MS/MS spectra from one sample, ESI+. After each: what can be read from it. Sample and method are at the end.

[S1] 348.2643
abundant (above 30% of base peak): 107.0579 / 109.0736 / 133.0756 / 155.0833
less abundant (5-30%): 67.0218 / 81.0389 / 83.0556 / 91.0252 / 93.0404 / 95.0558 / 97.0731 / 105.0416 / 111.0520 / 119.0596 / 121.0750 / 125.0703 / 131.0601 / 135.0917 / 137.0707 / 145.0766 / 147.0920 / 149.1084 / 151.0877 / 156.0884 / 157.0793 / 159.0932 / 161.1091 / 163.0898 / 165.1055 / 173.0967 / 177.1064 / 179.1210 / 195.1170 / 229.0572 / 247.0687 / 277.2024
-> Fragments with one fitting formula: 147.0920 C9H11N2+, 135.0917 C8H11N2+, 133.0756 C8H9N2+, 131.0601 C8H7N2+, 119.0596 C7H7N2+. RT = 230 s

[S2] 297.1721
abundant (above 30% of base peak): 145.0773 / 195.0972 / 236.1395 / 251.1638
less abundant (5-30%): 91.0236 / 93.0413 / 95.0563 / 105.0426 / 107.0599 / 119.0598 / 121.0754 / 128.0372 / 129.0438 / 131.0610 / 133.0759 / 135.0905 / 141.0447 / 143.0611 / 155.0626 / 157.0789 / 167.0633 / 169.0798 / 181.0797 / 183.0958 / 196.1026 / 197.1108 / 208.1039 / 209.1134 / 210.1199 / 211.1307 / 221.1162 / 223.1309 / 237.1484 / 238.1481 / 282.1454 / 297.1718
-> Fragments with one fitting formula: 141.0447 C9H5N2+, 133.0759 C8H9N2+, 121.0754 C7H9N2+, 119.0598 C7H7N2+, 107.0599 C6H7N2+. RT = 236 s

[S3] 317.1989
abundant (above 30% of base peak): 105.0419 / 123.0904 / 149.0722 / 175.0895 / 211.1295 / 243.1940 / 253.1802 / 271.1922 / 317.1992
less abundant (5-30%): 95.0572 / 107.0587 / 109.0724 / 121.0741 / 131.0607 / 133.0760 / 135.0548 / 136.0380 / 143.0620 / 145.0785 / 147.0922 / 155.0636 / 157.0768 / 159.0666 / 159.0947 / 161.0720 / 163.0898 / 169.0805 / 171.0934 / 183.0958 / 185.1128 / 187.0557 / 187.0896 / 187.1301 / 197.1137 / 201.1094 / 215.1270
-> Mass differences fit CH2O2 to 271.1922. Fragments with one fitting formula: 133.0760 C8H9N2+, 131.0607 C8H7N2+. RT = 244 s

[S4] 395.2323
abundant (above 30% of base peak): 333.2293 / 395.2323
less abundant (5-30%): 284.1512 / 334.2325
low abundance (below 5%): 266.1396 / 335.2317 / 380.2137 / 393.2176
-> Ion formula probably C24H31N2O3+. A better scan would help confirm this. RT = 219 s

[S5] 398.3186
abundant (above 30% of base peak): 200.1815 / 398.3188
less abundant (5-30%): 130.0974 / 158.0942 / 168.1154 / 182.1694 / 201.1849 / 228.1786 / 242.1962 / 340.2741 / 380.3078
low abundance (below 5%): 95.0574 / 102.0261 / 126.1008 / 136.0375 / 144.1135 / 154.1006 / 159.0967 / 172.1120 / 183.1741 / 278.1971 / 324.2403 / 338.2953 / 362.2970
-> Mass differences fit H2O to 380.3078. Fragments with one fitting formula: 130.0974 C5H12N3O+. RT = 231 s

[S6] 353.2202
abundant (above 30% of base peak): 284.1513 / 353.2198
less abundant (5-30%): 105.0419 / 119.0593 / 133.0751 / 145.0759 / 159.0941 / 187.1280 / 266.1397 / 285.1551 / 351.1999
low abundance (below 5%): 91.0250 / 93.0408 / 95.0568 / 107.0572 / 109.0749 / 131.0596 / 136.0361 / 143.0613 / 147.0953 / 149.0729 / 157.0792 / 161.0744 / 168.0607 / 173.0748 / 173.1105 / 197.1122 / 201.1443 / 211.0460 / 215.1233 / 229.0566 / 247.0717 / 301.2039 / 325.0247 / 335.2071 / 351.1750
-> Ion formula probably C20H30N2NaO2+. A better scan would help confirm this. RT = 229 s

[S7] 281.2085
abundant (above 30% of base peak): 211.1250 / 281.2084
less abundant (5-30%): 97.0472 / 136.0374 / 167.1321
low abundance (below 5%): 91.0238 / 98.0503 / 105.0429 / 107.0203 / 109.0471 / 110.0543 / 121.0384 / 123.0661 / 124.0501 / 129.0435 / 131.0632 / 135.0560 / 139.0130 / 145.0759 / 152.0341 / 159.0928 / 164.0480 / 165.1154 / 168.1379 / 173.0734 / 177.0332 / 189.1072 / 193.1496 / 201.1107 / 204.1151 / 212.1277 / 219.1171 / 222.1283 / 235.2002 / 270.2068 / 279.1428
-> Fragments with one fitting formula: 124.0501 C5H6N3O+. RT = 212 s

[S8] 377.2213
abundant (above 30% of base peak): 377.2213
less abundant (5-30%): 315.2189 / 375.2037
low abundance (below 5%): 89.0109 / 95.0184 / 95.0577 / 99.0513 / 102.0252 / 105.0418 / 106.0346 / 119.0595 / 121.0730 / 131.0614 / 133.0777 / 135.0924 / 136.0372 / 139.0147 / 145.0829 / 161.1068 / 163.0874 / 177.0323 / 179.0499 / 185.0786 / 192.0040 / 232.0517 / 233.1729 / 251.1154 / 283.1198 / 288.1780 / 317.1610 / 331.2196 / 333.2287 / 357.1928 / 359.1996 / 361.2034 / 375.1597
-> Tentative formulas, best first: C17H34N2O5P+, score 0.22. Fragments with one fitting formula: 161.1068 C10H13N2+, 119.0595 C7H7N2+. RT = 246 s

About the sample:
Species named by the depositors: Several mushrooms species
Acquired on: impact HD
This injection: material: mushroom fruiting body tissue; setting: wild collected, mushroom festival, rural; extract: methanol
Title: Mount Pisgah Mushrooms 2019 Samples
